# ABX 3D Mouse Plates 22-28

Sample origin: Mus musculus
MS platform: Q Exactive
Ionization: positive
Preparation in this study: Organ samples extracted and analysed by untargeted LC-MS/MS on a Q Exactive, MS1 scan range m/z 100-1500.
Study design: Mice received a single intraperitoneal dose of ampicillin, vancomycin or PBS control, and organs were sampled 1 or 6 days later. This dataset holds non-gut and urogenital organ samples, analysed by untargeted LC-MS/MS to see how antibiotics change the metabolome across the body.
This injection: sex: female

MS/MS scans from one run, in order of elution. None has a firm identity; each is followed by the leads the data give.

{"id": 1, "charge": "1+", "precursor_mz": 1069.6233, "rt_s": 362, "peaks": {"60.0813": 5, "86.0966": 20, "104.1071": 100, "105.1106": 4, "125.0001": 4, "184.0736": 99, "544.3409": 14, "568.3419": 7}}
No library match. No formula scored well. By mass alone: 104.1071 C5H14NO+, 86.0966 C5H12N+, 60.0813 C3H10N+. Possible markers: 104.1071 (choline).

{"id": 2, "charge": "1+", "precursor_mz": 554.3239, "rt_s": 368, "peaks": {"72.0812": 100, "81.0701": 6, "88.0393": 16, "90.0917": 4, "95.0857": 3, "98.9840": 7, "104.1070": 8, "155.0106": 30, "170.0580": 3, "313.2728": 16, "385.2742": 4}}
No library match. Candidate ion formulas, none certain: C29H49NO7P+ 0.80. If right, neutral C29H48NO7P, [M+H]+. If C29H49NO7P+: assigned ions: 313.2728 C19H37O3+, 155.0106 C3H8O5P+, 104.1070 C5H14NO+, 98.9840 H4O4P+, 88.0393 C3H6NO2+, 81.0701 C6H9+, 72.0812 C4H10N+.

{"id": 3, "charge": "1+", "precursor_mz": 568.3400, "rt_s": 388, "peaks": {"86.0966": [23, "C5H12N+"], "104.1071": [97, "C5H14NO+"], "125.0002": [5, "C2H6O4P+"], "146.9829": 3, "184.0737": [100, "C5H15NO4P+"], "185.0773": 4, "211.0061": 3}}
Tentatively the lipid LPC 22:6 (C30H50NO7P, [M+H]+). Confidence 0.55.

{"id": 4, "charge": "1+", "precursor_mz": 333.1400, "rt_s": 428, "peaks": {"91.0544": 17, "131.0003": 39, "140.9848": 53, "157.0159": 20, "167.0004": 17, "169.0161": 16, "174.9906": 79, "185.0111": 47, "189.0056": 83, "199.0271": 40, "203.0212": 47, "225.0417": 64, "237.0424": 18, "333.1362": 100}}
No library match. No formula scored well. By mass alone: 91.0544 C7H7+. Possible markers: 91.0544 (benzyl or tropylium).

{"id": 5, "charge": "1+", "precursor_mz": 459.2802, "rt_s": 438, "peaks": {"89.0598": [100, "C4H9O2+"], "117.9594": 7, "133.0860": [44, "C6H13O3+"], "177.1122": [10, "C8H17O4+"]}}
Likely decaethylene glycol, OCCOCCOCCOCCOCCOCCOCCOCCOCCOCCO or a close isomer (C20H42O11, [M+H]+). Confidence 0.88.
Ranked candidates for C20H42O11 [M+H]+: decaethylene glycol, OCCOCCOCCOCCOCCOCCOCCOCCOCCOCCO 45%; none of these 55%

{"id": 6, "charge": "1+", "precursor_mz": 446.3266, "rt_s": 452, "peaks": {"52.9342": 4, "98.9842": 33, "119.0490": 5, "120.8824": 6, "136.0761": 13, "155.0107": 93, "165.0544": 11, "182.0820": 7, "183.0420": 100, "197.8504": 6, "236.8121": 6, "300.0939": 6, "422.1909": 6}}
Best ion formula, uncertain: C27H44NO4+. Much of the strong signal is not assigned to this ion.

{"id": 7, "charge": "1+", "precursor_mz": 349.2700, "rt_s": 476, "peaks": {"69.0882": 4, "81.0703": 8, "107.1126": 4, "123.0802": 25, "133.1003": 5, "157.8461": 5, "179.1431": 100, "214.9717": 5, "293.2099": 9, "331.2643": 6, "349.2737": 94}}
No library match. Candidate ion formulas, none certain: C17H37N2O5+ 0.09. By mass alone: 81.0703 C6H9+.

{"id": 8, "charge": "1+", "precursor_mz": 414.3038, "rt_s": 479, "peaks": {"56.0500": [19, "C3H6N+"], "104.0529": [61, "C4H10NS+"], "133.0320": [37, "C5H9O2S+"], "150.0584": [100, "C5H12NO2S+"], "366.2993": [13, "C22H40NO3+ (CH4S lost)"]}}
Probably FA 18:1 amide of methionine, C23H43NO3S, as [M+H]+. Confidence 0.79.

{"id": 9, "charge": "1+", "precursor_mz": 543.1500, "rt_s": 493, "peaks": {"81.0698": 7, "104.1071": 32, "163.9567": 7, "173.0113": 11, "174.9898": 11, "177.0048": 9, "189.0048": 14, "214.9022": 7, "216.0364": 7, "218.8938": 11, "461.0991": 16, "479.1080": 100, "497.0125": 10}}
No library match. No formula scored well. By mass alone: 104.1071 C5H14NO+, 81.0698 C6H9+. Possible markers: 104.1071 (choline).
